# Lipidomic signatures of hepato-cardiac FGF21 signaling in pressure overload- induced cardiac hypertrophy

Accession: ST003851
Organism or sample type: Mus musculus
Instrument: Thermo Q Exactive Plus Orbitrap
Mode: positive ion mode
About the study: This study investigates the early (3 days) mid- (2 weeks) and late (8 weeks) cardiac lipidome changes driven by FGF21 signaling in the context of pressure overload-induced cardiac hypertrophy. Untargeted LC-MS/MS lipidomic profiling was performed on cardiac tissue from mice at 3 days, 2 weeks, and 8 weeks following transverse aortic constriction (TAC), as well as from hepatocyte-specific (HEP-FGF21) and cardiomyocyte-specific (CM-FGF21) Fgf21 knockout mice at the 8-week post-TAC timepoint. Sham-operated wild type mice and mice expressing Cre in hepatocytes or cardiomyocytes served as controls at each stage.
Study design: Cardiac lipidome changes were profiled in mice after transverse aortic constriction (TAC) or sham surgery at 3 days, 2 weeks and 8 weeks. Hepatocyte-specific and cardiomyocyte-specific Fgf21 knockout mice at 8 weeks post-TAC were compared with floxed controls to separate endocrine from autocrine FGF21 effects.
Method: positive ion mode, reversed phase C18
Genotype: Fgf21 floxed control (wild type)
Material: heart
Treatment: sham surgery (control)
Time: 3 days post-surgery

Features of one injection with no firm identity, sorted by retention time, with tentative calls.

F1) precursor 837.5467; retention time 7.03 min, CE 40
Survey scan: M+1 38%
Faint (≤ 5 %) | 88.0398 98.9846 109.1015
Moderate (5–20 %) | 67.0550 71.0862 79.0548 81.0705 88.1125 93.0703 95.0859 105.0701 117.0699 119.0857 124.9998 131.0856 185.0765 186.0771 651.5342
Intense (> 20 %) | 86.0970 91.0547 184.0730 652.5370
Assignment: The ion is C46H79NO10P+. Class: Glycerophospholipids. What was isolated is the M+1 isotope of that ion.

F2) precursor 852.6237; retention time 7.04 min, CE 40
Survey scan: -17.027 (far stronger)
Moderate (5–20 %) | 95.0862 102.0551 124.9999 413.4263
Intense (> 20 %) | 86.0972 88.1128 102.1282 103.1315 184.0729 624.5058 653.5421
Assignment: Low-mass fragments fit 102.1282 C6H16N+, 102.0551 C4H8NO2+, 95.0862 C7H11+, 88.1128 C5H14N+, 86.0972 C5H12N+. Formula: undetermined. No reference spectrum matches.

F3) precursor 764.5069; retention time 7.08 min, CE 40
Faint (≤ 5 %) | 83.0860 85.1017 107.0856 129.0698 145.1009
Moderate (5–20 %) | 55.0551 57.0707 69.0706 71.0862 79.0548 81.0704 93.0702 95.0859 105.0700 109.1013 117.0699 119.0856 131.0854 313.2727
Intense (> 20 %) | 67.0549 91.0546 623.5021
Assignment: Low-mass fragments fit 131.0854 C10H11+, 119.0856 C9H11+, 117.0699 C9H9+, 109.1013 C8H13+, 105.0700 C8H9+, 95.0859 C7H11+, 93.0702 C7H9+, 91.0546 C7H7+, 81.0704 C6H9+, 79.0548 C6H7+, 71.0862 C5H11+, 69.0706 C5H9+, 67.0549 C5H7+, 57.0707 C4H9+, 55.0551 C4H7+. Possible markers: 91.0546 (benzyl or tropylium). Formula: undetermined. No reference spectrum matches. The spectrum may be mixed.

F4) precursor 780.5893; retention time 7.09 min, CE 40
Faint (≤ 5 %) | 55.0551 56.0503 69.0705 71.0863 [C5H11+] 79.0548 98.9844 104.1072 109.1017 577.5161
Moderate (5–20 %) | 57.0707 [C4H9+] 60.0816 [C3H10N+] 67.0550 [C5H7+] 71.0736 81.0704 [C6H9+] 95.0859 [C7H11+] 575.5035 [C37H67O4+] 721.4773
Intense (> 20 %) | 86.0969 [C5H12N+] 124.9998 [C2H6O4P+] 146.9815 184.0730 [C5H15NO4P+] 597.4846 [C32H70O7P+]
Assignment: C45H83NO7P+; most likely C45H82NO7P as [M+H]+. No structure assigned. Class: Glycerophospholipids. The spectrum may be mixed.

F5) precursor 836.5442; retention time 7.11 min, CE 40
Faint (≤ 5 %) | 71.0737 71.0862 88.1126 93.0703 [C7H9+] 105.0702 117.0700 119.0856 131.0854
Moderate (5–20 %) | 60.0816 [C3H10N+] 67.0550 [C5H7+] 79.0548 [C6H7+] 81.0705 [C6H9+] 87.1002 91.0547 [C7H7+] 95.0860 [C7H11+] 98.9846 [H4O4P+] 186.0773
Intense (> 20 %) | 86.0970 [C5H12N+] 124.9998 [C2H6O4P+] 184.0731 [C5H15NO4P+] 185.0766 651.5340
Assignment: C46H79NO10P+; most likely C46H78NO10P as [M+H]+. No structure assigned. Class: Glycerophospholipids. A better scan would help confirm this. The spectrum may be mixed.

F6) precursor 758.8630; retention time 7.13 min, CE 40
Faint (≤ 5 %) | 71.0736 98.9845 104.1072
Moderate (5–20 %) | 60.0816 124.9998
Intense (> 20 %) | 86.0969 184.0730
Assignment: Low-mass fragments fit 86.0969 C5H12N+, 60.0816 C3H10N+. Formula: undetermined. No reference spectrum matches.

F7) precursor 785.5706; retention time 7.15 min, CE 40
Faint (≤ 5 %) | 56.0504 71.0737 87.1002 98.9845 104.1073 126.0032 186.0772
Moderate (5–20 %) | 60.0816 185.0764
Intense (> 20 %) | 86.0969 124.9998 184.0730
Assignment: Low-mass fragments fit 86.0969 C5H12N+, 60.0816 C3H10N+. Formula: undetermined. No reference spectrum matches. The spectrum may be mixed.

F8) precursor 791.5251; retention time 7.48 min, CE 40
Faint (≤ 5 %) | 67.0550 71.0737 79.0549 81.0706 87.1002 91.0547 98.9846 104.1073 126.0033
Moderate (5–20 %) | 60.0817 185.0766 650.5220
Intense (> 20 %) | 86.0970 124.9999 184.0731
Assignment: Best ion formula, uncertain: C41H77NO11P+. What was isolated is the M+1 isotope of that ion. The spectrum may be mixed.
